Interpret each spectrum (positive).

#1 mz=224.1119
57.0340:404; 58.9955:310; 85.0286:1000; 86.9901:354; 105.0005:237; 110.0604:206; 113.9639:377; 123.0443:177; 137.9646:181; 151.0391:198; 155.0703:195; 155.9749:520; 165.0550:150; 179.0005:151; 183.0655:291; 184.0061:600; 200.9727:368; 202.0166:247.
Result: Best ion formula, uncertain: C8H18NO6+. This spectrum alone may not be enough to confirm it. Much of the strong signal is not assigned to this ion. RT 75 s.

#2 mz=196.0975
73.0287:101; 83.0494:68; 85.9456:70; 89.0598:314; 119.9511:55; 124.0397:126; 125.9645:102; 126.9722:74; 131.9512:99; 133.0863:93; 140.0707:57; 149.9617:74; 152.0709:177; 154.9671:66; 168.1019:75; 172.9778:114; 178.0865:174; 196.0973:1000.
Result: Best ion formula, uncertain: C10H14NO3+. (p = 0.90). RT 76 s.
Peak assignments: 196.0973 C10H14NO3+ (precursor) | 178.0865 C10H12NO2+ (loss of H2O) | 168.1019 C9H14NO2+ (loss of CO) | 152.0709 C8H10NO2+ (loss of C2H4O) | 140.0707 C7H10NO2+ (loss of C3H4O) | 124.0397 C6H6NO2+ (loss of C4H8O) | 89.0598 C4H9O2+ | 83.0494 C5H7O+ | 73.0287 C3H5O2+

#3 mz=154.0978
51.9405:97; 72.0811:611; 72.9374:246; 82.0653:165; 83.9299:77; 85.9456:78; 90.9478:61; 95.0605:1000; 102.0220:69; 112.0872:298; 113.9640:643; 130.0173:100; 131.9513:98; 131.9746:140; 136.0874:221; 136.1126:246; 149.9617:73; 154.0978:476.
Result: Tentatively N-Acetylhistamine, CC(=O)NCCc1c[nH]cn1 or a related isomer (C7H11N3O, [M+H]+). (p = 0.68). RT 81 s.
Peak assignments: 154.0978 C7H12N3O+ (precursor) | 136.0874 C7H10N3+ (loss of H2O) | 112.0872 C5H10N3+ (loss of C2H2O) | 95.0605 C5H7N2+ (loss of C2H5NO) | 82.0653 C5H8N+ (loss of C2H4N2O) | 72.0811 C4H10N+ (loss of C3H2N2O)
Structure candidates for C7H11N3O [M+H]+, most likely first: N-Acetylhistamine, CC(=O)NCCc1c[nH]cn1: 34% | something else: 66%

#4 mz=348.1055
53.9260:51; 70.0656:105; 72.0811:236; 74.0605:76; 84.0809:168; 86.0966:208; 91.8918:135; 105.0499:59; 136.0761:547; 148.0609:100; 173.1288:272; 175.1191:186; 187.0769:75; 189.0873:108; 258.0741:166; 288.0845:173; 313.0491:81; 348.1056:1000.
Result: Likely formula C15H19NO7 ([M+Na]+, ion C15H19NNaO7+). This scan alone may not settle the call. (p = 0.85). RT 83 s.
Peak assignments: 348.1056 C15H19NNaO7+ (precursor) | 288.0845 C13H15NNaO5+ (loss of C2H4O2) | 258.0741 C12H13NNaO4+ (loss of C3H6O3) | 148.0609 C5H10NO4+ | 136.0761 C8H10NO+ | 86.0966 C5H12N+ | 84.0809 C5H10N+ | 74.0605 C3H8NO+ | 72.0811 C4H10N+ | 70.0656 C4H8N+

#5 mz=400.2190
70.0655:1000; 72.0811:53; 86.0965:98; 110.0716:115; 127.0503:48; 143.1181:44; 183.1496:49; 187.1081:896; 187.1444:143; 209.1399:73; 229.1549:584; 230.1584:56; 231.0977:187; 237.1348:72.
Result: Likely formula C17H29N5O6 ([M+H]+, ion C17H30N5O6+). This scan alone may not settle the call. (p = 0.89). RT 88 s.
Peak assignments: 231.0977 C9H15N2O5+ | 229.1549 C11H21N2O3+ | 209.1399 C10H17N4O+ | 187.1444 C9H19N2O2+ | 187.1081 C8H15N2O3+ | 183.1496 C10H19N2O+ | 143.1181 C7H15N2O+ | 127.0503 C5H7N2O2+ | 110.0716 C5H8N3+ | 86.0965 C5H12N+ | 72.0811 C4H10N+ | 70.0655 C4H8N+

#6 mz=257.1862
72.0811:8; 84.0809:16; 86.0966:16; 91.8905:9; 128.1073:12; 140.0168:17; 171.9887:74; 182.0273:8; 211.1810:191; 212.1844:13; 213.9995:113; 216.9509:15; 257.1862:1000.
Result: Best ion formula, uncertain: C13H25N2O3+. Class: Carboxylic acids and derivatives. (p = 0.76). RT 89 s.
Peak assignments: 257.1862 C13H25N2O3+ (precursor) | 211.1810 C12H23N2O+ (loss of CH2O2) | 128.1073 C7H14NO+ | 86.0966 C5H12N+ | 84.0809 C5H10N+ | 72.0811 C4H10N+

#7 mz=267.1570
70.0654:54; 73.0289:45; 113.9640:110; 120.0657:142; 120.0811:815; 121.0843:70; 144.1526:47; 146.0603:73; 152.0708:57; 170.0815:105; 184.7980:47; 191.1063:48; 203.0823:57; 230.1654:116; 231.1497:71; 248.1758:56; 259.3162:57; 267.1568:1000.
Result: Low-mass fragments fit 120.0811 C8H10N+, 120.0657 C4H10NO3+, 73.0289 C3H5O2+, 70.0654 C4H8N+. Often a marker: 120.0811 (phenylalanine immonium); isomers are possible. RT 91 s.

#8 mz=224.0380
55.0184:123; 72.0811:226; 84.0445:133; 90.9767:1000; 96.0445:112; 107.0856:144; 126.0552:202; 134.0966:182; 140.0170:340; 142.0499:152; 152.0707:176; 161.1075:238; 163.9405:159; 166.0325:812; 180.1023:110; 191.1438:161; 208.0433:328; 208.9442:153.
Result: Low-mass fragments fit 152.0707 C8H10NO2+, 126.0552 C6H8NO2+, 96.0445 C5H6NO+, 84.0445 C4H6NO+, 55.0184 C3H3O+. RT 92 s.

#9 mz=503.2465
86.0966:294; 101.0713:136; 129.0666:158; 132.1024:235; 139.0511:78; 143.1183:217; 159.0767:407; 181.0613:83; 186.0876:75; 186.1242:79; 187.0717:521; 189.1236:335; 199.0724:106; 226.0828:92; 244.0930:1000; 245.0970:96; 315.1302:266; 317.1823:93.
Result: Likely formula C20H34N6O9 ([M+H]+, ion C20H35N6O9+). (p = 0.76). RT 93 s.
Peak assignments: 317.1823 C13H25N4O5+ | 315.1302 C12H19N4O6+ | 244.0930 C9H14N3O5+ | 226.0828 C9H12N3O4+ | 189.1236 C8H17N2O3+ | 187.0717 C7H11N2O4+ | 186.1242 C8H16N3O2+ | 186.0876 C7H12N3O3+ | 181.0613 C8H9N2O3+ | 159.0767 C6H11N2O3+ | 143.1183 C7H15N2O+ | 139.0511 C6H7N2O2+ | 132.1024 C6H14NO2+ | 129.0666 C5H9N2O2+ | 101.0713 C4H9N2O+ | 86.0966 C5H12N+

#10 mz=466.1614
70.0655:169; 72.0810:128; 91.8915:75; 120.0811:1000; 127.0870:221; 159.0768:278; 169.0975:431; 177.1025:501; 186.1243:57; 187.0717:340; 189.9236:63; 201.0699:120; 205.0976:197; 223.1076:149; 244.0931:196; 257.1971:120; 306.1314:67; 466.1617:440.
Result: Tentative formulas, best first: C24H24N3O7+ (score 0.58, explains 81%). Top candidate: [M+H]+ of C24H23N3O7. Under C24H24N3O7+: fragments: 244.0931 C9H14N3O5+, 223.1076 C11H15N2O3+, 205.0976 C11H13N2O2+, 201.0699 C16H9+, 187.0717 C7H11N2O4+, 186.1243 C8H16N3O2+, 177.1025 C10H13N2O+, 169.0975 C8H13N2O2+, 159.0768 C6H11N2O3+, 127.0870 C6H11N2O+, 120.0811 C8H10N+, 72.0810 C4H10N+, 70.0655 C4H8N+. RT 95 s.

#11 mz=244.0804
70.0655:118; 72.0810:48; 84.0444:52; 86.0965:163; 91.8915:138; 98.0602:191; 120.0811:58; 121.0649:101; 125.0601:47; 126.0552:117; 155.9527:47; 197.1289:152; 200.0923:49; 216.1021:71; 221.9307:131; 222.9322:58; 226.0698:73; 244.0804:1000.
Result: Losses from the precursor: H2O to 226.0698. Low-mass fragments fit 126.0552 C6H8NO2+, 125.0601 C7H9O2+, 120.0811 C8H10N+, 98.0602 C5H8NO+, 86.0965 C5H12N+, 84.0444 C4H6NO+, 72.0810 C4H10N+, 70.0655 C4H8N+. Often a marker: 120.0811 (phenylalanine immonium), 86.0965 (leucine or isoleucine immonium), 84.0444 (glutamate or glutamine fragment); isomers are possible. RT 96 s.

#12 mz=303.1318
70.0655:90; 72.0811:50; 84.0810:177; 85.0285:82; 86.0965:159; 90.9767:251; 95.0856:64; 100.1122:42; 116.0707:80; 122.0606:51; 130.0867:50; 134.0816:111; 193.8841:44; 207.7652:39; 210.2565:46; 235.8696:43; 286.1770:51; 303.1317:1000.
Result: Best ion formula, uncertain: C14H20N2NaO4+. Class: Carboxylic acids and derivatives. Another ion of the same compound would help confirm this. (p = 0.84). RT 101 s.
Peak assignments: 303.1317 C14H20N2NaO4+ (precursor) | 134.0816 C5H12NO3+ | 130.0867 C6H12NO2+ | 122.0606 C7H8NO+ | 116.0707 C5H10NO2+ | 100.1122 C6H14N+ | 95.0856 C7H11+ | 86.0965 C5H12N+ | 85.0285 C4H5O2+ | 84.0810 C5H10N+ | 72.0811 C4H10N+ | 70.0655 C4H8N+

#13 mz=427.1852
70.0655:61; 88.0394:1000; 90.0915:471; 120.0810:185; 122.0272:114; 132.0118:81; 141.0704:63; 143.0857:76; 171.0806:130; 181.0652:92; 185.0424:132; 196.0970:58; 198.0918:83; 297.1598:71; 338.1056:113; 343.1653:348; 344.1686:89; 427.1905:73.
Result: Low-mass fragments fit 143.0857 C11H11+, 141.0704 C11H9+, 120.0810 C8H10N+, 90.0915 C4H12NO+, 88.0394 C3H6NO2+, 70.0655 C4H8N+. Often a marker: 120.0810 (phenylalanine immonium); isomers are possible. RT 104 s.

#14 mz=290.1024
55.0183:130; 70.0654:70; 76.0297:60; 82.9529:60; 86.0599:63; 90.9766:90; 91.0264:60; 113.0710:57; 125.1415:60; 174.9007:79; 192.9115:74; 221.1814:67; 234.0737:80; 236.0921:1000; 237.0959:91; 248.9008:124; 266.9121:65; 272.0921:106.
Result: Tentative formulas, best first: C15H16NO5+ (score 0.93, explains 43%). Top candidate: [M+H]+ of C15H15NO5. Under C15H16NO5+: peaks explained: 272.0921 C15H14NO4+, 236.0921 C12H14NO4+, 86.0599 C4H8NO+, 70.0654 C4H8N+, 55.0183 C3H3O+. Losses from the precursor: H2O to 272.0921. RT 105 s.

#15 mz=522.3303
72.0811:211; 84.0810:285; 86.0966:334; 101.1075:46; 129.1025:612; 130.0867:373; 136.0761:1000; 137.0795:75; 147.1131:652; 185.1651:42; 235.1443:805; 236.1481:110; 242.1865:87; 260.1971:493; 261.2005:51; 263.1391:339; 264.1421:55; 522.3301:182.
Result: Low-mass fragments fit 147.1131 C6H15N2O2+, 136.0761 C8H10NO+, 130.0867 C6H12NO2+, 129.1025 C6H13N2O+, 86.0966 C5H12N+, 84.0810 C5H10N+, 72.0811 C4H10N+. Often a marker: 136.0761 (tyrosine immonium), 86.0966 (leucine or isoleucine immonium), 84.0810 (lysine or pipecolate immonium); isomers are possible. RT 111 s.

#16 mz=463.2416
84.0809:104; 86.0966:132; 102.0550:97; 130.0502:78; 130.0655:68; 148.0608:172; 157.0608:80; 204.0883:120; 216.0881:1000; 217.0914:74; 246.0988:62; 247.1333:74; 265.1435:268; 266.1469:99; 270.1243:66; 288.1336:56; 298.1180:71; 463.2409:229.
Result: Low-mass fragments fit 157.0608 C6H9N2O3+, 148.0608 C5H10NO4+, 130.0655 C9H8N+, 130.0502 C5H8NO3+, 102.0550 C4H8NO2+, 86.0966 C5H12N+, 84.0809 C5H10N+. RT 113 s.

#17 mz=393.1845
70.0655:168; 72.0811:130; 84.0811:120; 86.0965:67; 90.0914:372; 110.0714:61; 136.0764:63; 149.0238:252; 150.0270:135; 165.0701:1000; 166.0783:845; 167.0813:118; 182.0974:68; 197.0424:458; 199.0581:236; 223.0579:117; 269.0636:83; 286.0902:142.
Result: Low-mass fragments fit 136.0764 C8H10NO+, 110.0714 C5H8N3+, 90.0914 C4H12NO+, 86.0965 C5H12N+, 84.0811 C5H10N+, 72.0811 C4H10N+, 70.0655 C4H8N+. Often a marker: 70.0655 (proline immonium); isomers are possible. RT 119 s.

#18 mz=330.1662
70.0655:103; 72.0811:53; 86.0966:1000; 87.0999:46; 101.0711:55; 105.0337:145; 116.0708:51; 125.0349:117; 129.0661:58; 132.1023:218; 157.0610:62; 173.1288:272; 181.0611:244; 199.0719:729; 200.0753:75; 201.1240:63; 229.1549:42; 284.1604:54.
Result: Best ion formula, uncertain: C14H24N3O6+. (p = 0.81). RT 120 s.
Peak assignments: 284.1604 C13H22N3O4+ (loss of CH2O2) | 229.1549 C11H21N2O3+ | 201.1240 C9H17N2O3+ | 199.0719 C8H11N2O4+ | 181.0611 C8H9N2O3+ | 173.1288 C8H17N2O2+ | 157.0610 C6H9N2O3+ | 132.1023 C6H14NO2+ | 129.0661 C5H9N2O2+ | 125.0349 C5H5N2O2+ | 116.0708 C5H10NO2+ | 105.0337 C7H5O+ | 101.0711 C4H9N2O+ | 86.0966 C5H12N+ | 72.0811 C4H10N+ | 70.0655 C4H8N+

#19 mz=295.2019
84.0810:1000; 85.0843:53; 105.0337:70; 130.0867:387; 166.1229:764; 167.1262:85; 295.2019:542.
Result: Best ion formula, uncertain: C16H27N2O3+. (p = 0.76). RT 120 s.
Peak assignments: 295.2019 C16H27N2O3+ (precursor) | 166.1229 C10H16NO+ | 130.0867 C6H12NO2+ | 105.0337 C7H5O+ | 84.0810 C5H10N+

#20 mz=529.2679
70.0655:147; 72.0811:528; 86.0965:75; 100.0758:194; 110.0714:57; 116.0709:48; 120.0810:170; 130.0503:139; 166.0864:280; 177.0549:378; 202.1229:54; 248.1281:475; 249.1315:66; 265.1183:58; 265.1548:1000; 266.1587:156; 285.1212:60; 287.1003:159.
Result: Low-mass fragments fit 130.0503 C5H8NO3+, 120.0810 C8H10N+, 110.0714 C5H8N3+, 100.0758 C5H10NO+, 86.0965 C5H12N+, 72.0811 C4H10N+, 70.0655 C4H8N+. Often a marker: 120.0810 (phenylalanine immonium); isomers are possible. RT 123 s.

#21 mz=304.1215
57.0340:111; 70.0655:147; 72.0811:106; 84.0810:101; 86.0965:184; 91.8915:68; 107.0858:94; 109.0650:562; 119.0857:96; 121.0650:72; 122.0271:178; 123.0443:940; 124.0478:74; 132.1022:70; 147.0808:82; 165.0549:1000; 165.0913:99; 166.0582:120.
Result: Likely formula C13H21NO5S ([M+H]+, ion C13H22NO5S+). This scan alone may not settle the call. (p = 0.81). RT 124 s.
Peak assignments: 165.0913 C10H13O2+ | 165.0549 C9H9O3+ | 147.0808 C10H11O+ | 132.1022 C6H14NO2+ | 123.0443 C7H7O2+ | 122.0271 C3H8NO2S+ | 121.0650 C8H9O+ | 119.0857 C9H11+ | 109.0650 C7H9O+ | 107.0858 C8H11+ | 86.0965 C5H12N+ | 84.0810 C5H10N+ | 72.0811 C4H10N+ | 70.0655 C4H8N+ | 57.0340 C3H5O+

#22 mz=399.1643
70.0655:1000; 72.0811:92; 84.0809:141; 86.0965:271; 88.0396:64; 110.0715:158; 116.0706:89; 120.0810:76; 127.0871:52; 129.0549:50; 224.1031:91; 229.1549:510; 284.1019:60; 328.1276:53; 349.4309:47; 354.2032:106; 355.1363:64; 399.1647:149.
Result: Likely formula C18H24N4O5 ([M+Na]+, ion C18H24N4NaO5+). Another ion of the same compound would help confirm this. (p = 0.86). RT 125 s.
Peak assignments: 399.1647 C18H24N4NaO5+ (precursor) | 328.1276 C15H19N3NaO4+ (loss of C3H5NO) | 284.1019 C13H15N3NaO3+ | 229.1549 C11H21N2O3+ | 224.1031 C10H14N3O3+ | 129.0549 C6H9O3+ | 127.0871 C6H11N2O+ | 120.0810 C8H10N+ | 116.0706 C5H10NO2+ | 110.0715 C5H8N3+ | 88.0396 C3H6NO2+ | 86.0965 C5H12N+ | 84.0809 C5H10N+ | 72.0811 C4H10N+ | 70.0655 C4H8N+

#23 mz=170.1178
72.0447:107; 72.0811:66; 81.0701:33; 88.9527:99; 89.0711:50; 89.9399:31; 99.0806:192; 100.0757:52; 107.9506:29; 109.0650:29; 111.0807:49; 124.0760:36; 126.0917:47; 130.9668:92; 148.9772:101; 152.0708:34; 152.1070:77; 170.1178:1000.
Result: Best ion formula, uncertain: C9H16NO2+. (p = 0.56). RT 125 s.
Peak assignments: 170.1178 C9H16NO2+ (precursor) | 152.1070 C9H14NO+ (loss of H2O) | 126.0917 C7H12NO+ (loss of C2H4O) | 124.0760 C7H10NO+ (loss of C2H6O) | 111.0807 C7H11O+ (loss of C2H5NO) | 109.0650 C7H9O+ (loss of C2H7NO) | 100.0757 C5H10NO+ (loss of C4H6O) | 99.0806 C6H11O+ (loss of C3H5NO) | 81.0701 C6H9+ (loss of C3H7NO2) | 72.0811 C4H10N+ (loss of C5H6O2) | 72.0447 C3H6NO+ (loss of C6H10O)

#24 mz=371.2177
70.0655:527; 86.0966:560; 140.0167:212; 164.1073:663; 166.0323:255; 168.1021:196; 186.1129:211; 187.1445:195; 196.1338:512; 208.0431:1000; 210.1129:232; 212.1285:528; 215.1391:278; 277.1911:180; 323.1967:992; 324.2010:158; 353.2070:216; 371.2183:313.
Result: Best ion formula, uncertain: C18H31N2O6+. (p = 0.59). RT 126 s.
Peak assignments: 371.2183 C18H31N2O6+ (precursor) | 353.2070 C18H29N2O5+ (loss of H2O) | 323.1967 C17H27N2O4+ (loss of CH4O2) | 277.1911 C16H25N2O2+ (loss of C2H6O4) | 215.1391 C10H19N2O3+ | 212.1285 C11H18NO3+ | 210.1129 C11H16NO3+ | 196.1338 C11H18NO2+ | 187.1445 C9H19N2O2+ | 186.1129 C9H16NO3+ | 168.1021 C9H14NO2+ | 164.1073 C10H14NO+ | 86.0966 C5H12N+ | 70.0655 C4H8N+

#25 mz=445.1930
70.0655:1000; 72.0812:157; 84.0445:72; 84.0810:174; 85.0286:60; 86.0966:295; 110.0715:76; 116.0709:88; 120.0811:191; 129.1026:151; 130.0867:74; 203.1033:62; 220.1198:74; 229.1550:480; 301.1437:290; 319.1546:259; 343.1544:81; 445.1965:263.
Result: Tentative formulas, best first: C18H29N4O9+ (score 0.18, explains 87%). Low-mass fragments fit 130.0867 C6H12NO2+, 129.1026 C6H13N2O+, 120.0811 C8H10N+, 116.0709 C5H10NO2+, 110.0715 C5H8N3+, 86.0966 C5H12N+, 85.0286 C4H5O2+, 84.0810 C5H10N+, 84.0445 C4H6NO+, 72.0812 C4H10N+, 70.0655 C4H8N+. Often a marker: 120.0811 (phenylalanine immonium), 86.0966 (leucine or isoleucine immonium), 84.0810 (lysine or pipecolate immonium); isomers are possible. RT 126 s.

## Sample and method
Organism or sample type: Homo sapiens
Instrument: Q Exactive
Preparation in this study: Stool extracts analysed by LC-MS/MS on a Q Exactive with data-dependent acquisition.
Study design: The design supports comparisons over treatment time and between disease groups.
Clinical group: inflammatory bowel disease
Material: feces
Time: week 0
Title: Untargeted Metabolomics Samples UCSD
Keywords: untargeted metabolomics, LCMS
MassIVE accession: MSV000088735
